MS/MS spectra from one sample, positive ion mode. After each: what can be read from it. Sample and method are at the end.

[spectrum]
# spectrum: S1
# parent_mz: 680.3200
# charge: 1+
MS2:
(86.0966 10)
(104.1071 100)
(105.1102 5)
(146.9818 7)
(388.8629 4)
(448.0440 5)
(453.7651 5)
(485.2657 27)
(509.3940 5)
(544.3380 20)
Unassigned. It comes off at 692 s.

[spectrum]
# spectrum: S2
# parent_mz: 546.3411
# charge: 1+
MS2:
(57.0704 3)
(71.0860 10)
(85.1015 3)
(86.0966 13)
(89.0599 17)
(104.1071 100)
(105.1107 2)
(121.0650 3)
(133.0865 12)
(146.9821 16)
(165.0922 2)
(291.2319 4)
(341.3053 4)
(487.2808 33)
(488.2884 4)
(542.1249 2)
Not annotated. It comes off at 777 s.

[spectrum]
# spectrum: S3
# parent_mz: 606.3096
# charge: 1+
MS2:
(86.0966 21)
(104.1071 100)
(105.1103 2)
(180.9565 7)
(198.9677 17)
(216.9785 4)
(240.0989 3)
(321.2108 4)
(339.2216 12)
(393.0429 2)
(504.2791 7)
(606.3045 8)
Unknown. It comes off at 676 s.

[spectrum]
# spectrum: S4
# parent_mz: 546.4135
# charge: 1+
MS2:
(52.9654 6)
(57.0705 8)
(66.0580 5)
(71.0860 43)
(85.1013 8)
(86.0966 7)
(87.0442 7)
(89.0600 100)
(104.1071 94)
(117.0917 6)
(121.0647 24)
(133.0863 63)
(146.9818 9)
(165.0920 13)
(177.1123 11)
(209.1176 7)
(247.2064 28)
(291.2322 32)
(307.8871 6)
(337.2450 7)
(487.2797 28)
No confident match or formula. It comes off at 783 s.

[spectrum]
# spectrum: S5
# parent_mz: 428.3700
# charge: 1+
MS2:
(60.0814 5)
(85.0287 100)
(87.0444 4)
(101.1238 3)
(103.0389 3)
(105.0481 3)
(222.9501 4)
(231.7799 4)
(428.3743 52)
Unassigned. It comes off at 788 s.

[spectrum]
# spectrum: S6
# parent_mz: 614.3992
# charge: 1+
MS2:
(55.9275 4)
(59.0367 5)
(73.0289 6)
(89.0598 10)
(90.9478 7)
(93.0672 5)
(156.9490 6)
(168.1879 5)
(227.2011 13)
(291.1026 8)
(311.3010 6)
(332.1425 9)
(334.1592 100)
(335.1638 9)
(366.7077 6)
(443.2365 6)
Unknown. It comes off at 949 s.

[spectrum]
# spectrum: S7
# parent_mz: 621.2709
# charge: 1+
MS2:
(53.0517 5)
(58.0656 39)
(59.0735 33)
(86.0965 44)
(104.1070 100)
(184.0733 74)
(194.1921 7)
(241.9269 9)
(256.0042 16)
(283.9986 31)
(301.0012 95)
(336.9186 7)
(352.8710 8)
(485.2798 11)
No confident match or formula. It comes off at 676 s.

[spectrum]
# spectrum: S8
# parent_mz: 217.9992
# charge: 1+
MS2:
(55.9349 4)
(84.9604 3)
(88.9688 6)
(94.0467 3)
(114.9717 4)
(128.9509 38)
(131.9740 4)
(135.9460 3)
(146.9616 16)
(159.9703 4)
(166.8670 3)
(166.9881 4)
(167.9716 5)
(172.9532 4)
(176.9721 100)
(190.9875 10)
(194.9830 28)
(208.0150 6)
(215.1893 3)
Likely inorganic or metal-containing ion. It comes off at 790 s.

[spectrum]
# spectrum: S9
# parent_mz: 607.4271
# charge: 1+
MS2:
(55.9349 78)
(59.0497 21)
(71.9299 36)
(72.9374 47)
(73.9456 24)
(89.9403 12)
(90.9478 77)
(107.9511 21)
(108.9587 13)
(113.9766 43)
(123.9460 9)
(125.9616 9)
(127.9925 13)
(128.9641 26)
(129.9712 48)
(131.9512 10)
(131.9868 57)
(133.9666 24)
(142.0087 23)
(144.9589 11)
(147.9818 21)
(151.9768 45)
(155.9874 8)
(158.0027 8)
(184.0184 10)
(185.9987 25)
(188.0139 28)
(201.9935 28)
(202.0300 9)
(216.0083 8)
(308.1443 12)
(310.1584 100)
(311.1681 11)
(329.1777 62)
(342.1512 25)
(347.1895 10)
Not annotated. It comes off at 1001 s.

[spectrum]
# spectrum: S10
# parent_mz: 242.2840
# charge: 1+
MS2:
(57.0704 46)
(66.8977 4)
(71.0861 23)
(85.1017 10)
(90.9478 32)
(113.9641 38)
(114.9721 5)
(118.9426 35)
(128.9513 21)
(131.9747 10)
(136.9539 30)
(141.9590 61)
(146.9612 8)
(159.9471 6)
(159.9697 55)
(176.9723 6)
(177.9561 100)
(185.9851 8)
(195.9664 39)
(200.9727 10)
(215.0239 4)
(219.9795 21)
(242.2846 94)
Ion formula C16H36N+; adduct and structure open. Some main peaks are unassigned, so the spectrum may be mixed. It comes off at 749 s.

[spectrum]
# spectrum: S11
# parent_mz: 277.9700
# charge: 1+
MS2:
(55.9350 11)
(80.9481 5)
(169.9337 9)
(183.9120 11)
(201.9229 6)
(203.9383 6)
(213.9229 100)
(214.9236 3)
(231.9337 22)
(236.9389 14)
Likely inorganic or metal-containing ion. It comes off at 840 s.

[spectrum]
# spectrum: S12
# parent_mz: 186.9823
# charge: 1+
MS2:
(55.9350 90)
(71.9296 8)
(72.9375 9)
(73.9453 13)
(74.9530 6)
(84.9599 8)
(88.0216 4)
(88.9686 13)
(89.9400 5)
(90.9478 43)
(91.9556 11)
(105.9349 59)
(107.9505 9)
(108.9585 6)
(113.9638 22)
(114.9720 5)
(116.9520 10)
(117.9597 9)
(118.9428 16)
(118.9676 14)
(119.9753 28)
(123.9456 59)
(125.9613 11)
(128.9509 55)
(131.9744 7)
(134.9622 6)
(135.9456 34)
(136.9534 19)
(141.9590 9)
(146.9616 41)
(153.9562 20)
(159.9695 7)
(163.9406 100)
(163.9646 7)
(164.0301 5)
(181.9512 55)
Likely inorganic or metal-containing ion. It comes off at 787 s.

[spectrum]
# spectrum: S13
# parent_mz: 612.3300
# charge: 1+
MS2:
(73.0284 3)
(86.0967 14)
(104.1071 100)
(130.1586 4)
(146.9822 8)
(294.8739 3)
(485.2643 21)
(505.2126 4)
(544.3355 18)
Not annotated. It comes off at 691 s.

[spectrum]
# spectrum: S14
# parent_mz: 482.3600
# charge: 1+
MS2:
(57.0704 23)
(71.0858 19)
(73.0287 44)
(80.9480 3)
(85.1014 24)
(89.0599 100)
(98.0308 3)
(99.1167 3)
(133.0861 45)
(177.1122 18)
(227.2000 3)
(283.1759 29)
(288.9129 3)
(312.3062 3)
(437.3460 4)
Tentative formulas, best first: C24H53NO6P+ 0.47. It comes off at 854 s.

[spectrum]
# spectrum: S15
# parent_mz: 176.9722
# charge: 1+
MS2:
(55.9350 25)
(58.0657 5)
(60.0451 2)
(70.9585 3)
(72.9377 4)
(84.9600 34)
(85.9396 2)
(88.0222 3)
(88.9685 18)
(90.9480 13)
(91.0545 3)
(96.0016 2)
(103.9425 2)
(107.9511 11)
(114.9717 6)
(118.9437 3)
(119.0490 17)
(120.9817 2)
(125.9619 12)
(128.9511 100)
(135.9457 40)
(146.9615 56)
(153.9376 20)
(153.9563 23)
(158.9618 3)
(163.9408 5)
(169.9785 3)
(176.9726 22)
Likely inorganic or metal-containing ion. It comes off at 904 s.

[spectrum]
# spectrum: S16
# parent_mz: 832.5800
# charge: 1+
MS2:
(57.0705 7) <C4H9+>
(70.0756 6)
(71.0864 7) <C5H11+>
(81.0700 7) <C6H9+>
(86.0965 78) <C5H12N+>
(95.0851 6) <C7H11+>
(98.9627 7)
(139.9127 6)
(146.9820 100) <C2H5NaO4P+>
(181.0251 7)
(184.0735 47)
(441.9995 6)
(649.5196 8)
(657.5339 8)
Ion C46H84NNaO8P+, likely [M+Na]+ of C46H84NO8P; structure open. This scan alone may not settle the call. It comes off at 948 s.

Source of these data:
Mass spectrometer: Q-Exactive plus
Study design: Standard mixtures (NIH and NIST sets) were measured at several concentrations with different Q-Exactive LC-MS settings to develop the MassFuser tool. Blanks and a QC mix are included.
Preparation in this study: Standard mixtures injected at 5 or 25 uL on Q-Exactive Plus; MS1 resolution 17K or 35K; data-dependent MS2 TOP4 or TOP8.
Material: NIST standard mixture
Dose: 0.25 relative concentration
Run type: standard
Method: MS1 resolution 17K, TOP8
Title: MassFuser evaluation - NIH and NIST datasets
Keywords: MassFuser, Q-Exactive, Standard mixture, Matrix
